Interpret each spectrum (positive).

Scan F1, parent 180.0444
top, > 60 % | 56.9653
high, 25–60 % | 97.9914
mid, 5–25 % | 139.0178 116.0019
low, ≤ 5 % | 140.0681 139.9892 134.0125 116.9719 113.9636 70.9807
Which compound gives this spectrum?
Probably not a sample metabolite as such: calcium adduct ion, CaC6H10N3O+. Estimated probability 0.94. Elutes at 3.7 min.

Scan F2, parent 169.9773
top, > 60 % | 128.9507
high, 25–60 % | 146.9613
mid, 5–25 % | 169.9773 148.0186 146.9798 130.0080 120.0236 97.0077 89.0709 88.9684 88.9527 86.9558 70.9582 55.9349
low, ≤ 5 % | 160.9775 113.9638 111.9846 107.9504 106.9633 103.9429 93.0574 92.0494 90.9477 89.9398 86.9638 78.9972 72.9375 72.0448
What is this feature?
Reads as inorganic or metal-containing ion. Estimated probability 0.80. Elutes at 3.7 min.

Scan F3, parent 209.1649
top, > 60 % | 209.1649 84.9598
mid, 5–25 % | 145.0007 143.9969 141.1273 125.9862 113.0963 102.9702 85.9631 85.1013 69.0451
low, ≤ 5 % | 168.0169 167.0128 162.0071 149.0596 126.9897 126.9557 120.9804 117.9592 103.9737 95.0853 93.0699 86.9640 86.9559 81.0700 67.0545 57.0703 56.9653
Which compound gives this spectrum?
Main product ions: 141.1273 C9H17O+, 113.0963 C7H13O+, 85.1013 C6H13+, 69.0451 C3H5N2+. Tentative composition C12H21N2O+. Elutes at 3.5 min.

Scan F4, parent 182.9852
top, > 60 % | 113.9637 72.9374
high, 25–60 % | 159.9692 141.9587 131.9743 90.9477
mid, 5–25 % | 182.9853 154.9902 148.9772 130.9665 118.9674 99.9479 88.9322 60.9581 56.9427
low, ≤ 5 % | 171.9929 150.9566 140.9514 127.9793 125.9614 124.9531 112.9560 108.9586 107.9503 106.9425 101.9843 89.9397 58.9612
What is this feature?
Reads as inorganic or metal-containing ion. Estimated probability 0.80. Elutes at 3.6 min.

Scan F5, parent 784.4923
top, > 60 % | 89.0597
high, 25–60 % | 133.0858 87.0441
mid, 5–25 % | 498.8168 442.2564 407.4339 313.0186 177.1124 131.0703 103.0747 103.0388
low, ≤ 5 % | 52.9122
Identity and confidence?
Assigned ions: 133.0858 C6H13O3+, 89.0597 C4H9O2+. Likely HO-PEG17-OH, OCCOCCOCCOCCOCCOCCOCCOCCOCCOCCOCCOCCOCCOCCOCCOCCOCCO (C34H70O18, [M+NH4]+). Class: Organooxygen compounds. Estimated probability 0.85. Elutes at 3.3 min.
Ranked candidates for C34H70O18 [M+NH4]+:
  HO-PEG17-OH, OCCOCCOCCOCCOCCOCCOCCOCCOCCOCCOCCOCCOCCOCCOCCOCCOCCO, p=0.85
  other, p=0.15

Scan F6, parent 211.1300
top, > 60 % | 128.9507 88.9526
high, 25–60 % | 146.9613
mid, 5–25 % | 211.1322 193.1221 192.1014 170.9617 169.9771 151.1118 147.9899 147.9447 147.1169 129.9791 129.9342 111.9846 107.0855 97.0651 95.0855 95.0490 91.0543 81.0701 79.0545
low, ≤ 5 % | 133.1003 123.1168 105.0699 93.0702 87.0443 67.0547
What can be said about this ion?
Reads as inorganic or metal-containing ion. Estimated probability 0.80. Elutes at 3.3 min.

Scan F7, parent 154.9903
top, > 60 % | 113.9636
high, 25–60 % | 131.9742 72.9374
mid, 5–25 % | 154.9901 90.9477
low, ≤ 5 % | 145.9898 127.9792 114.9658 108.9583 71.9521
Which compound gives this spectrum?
Reads as inorganic or metal-containing ion. Estimated probability 0.80. Elutes at 3.4 min.

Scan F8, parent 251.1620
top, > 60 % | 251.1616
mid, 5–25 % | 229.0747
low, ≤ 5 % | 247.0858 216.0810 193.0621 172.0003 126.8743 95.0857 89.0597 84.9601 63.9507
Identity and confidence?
Tentative composition C13H24NaO3+. Elutes at 3.5 min.

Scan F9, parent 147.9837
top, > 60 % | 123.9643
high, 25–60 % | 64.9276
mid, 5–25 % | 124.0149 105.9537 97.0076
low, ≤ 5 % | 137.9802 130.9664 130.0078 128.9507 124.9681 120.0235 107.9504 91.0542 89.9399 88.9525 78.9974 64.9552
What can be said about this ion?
Reads as inorganic or metal-containing ion. Estimated probability 0.80. Elutes at 3.4 min.

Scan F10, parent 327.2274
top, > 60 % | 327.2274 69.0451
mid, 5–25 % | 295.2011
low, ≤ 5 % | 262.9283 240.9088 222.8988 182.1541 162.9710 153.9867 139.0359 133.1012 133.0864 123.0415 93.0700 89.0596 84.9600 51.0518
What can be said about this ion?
Losses from the precursor: CH4O to 295.2011. Ranked ion formulas (unconfirmed): C17H31N2O4+ (60% of fragment height). If C17H31N2O4+: peaks explained: 295.2011 C16H27N2O3+, 69.0451 C3H5N2+. Elutes at 3.7 min.

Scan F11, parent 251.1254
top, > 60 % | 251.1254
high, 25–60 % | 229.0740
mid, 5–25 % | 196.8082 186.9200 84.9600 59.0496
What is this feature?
Tentative composition C12H20NaO4+. Elutes at 3.5 min.

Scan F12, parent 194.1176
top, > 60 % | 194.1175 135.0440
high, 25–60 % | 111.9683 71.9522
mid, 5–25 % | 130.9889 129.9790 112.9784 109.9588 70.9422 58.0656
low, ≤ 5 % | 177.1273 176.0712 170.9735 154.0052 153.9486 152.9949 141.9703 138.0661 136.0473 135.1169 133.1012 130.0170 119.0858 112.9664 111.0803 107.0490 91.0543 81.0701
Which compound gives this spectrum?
Losses from the precursor: C3H9N to 135.0440. Likely formula C11H16NO2 ([M]+, ion C11H16NO2+). Elutes at 3.6 min.

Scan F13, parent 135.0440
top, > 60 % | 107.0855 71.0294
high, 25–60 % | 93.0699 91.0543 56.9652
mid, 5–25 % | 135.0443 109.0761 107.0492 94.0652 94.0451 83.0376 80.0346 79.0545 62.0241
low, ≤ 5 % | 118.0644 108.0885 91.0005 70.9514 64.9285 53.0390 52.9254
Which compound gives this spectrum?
Losses from the precursor: CO to 107.0492, CO2 to 91.0543. Fragments: 107.0492 C7H7O+, 91.0543 C7H7+, 79.0545 C6H7+. Tentative composition C8H7O2+. Possibly formed in the source. Much of the strong signal is not assigned to this ion. Elutes at 3.6 min.

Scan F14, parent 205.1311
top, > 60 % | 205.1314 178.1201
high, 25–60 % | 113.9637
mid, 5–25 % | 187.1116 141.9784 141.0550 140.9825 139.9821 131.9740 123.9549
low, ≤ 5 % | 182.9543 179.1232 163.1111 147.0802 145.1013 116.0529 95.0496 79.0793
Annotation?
Losses from the precursor: HCN to 178.1201. Tentative composition C10H18N2NaO+. Estimated probability 0.57. Elutes at 3.4 min.

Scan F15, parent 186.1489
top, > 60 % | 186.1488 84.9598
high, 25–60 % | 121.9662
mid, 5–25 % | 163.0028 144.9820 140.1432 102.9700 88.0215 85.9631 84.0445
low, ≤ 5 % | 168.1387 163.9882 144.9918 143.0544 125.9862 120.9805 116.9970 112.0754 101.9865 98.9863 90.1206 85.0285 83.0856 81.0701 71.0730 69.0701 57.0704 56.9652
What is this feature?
Losses from the precursor: CH2O2 to 140.1432. Tentative composition C10H20NO2+. A better scan would help confirm this. Elutes at 3.4 min.

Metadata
Mass spectrometer: Q Exactive
Run type: blank
Method: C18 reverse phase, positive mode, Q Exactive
Data set: ONR Primary - plasma
